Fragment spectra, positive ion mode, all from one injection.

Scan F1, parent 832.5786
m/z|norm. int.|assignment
650.518|59|
649.514|83|
184.073|999|
172.099|93|
171.152|38|
146.982|825|C2H5NaO4P+
125.000|49|
97.102|34|
95.085|67|C7H11+
93.070|50|C7H9+
91.055|32|
87.045|39|
86.096|515|C5H12N+
81.070|61|C6H9+
71.074|39|
69.071|34|
67.055|37|
57.071|32|
-> Best ion formula, uncertain: C46H84NNaO8P+. tR 434 s.

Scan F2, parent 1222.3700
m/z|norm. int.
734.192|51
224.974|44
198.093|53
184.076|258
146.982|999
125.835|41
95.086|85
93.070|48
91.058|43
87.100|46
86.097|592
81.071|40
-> Fragments with one fitting formula: 95.086 C7H11+, 86.097 C5H12N+. tR 430 s.

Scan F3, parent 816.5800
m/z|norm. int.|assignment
186.078|40|
185.077|116|
184.073|999|C5H15NO4P+
184.051|31|
146.982|248|
125.001|49|
97.102|34|
86.096|300|C5H12N+
83.086|48|C6H11+
71.086|32|
69.070|39|
57.070|42|C4H9+
-> A weak lead: PC 36:3;O2, C44H82NO10P, [M+H]+. This scan alone may not settle the call. tR 431 s.

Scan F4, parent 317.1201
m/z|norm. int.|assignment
317.120|999|precursor
233.053|28|
232.052|25|
189.902|24|
113.060|539|C6H9O2+
99.091|24|
87.102|19|
55.019|54|C3H3O+
50.986|21|
-> Best ion formula, uncertain: C12H22NaO8+. This ion alone may not settle the call. tR 432 s.

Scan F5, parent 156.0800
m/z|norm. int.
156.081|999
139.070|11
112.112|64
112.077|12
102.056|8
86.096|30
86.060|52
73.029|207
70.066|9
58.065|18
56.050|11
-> Fragments with one fitting formula: 56.050 C3H6N+. tR 431 s.

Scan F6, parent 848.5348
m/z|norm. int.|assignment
782.578|36|
781.571|45|
780.547|64|
721.477|49|
598.492|60|
597.484|105|
575.511|37|
184.073|226|
146.982|999|C2H5NaO4P+
109.102|40|
95.086|76|C7H11+
86.096|406|C5H12N+
81.070|76|C6H9+
71.086|33|
71.074|42|
69.071|32|
67.055|47|C5H7+
57.071|46|C4H9+
-> Best ion formula, uncertain: C45H80NNaO10P+. This ion alone may not settle the call. tR 434 s.

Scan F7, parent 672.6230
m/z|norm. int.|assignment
672.627|999|precursor
418.483|37|
366.127|44|
184.076|34|
151.919|30|
87.045|147|C4H7O2+
59.050|35|C3H7O+
-> A weak lead: Cer 42:1;O2, C42H83NO3, [M+Na]+. This ion alone may not settle the call. tR 433 s.

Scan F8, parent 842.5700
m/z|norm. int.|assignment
185.078|34|
184.073|999|
146.982|482|C2H5NaO4P+
86.096|410|C5H12N+
81.070|35|
67.055|34|
-> Best ion formula, uncertain: C47H82NNaO8P+. tR 432 s.

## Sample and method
Source: Homo sapiens
Mass spectrometer: Q Exactive
Preparation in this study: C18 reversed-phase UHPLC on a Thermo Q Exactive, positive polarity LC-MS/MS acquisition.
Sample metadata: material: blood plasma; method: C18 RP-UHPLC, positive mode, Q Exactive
Dataset: ONR HumanStudy
MassIVE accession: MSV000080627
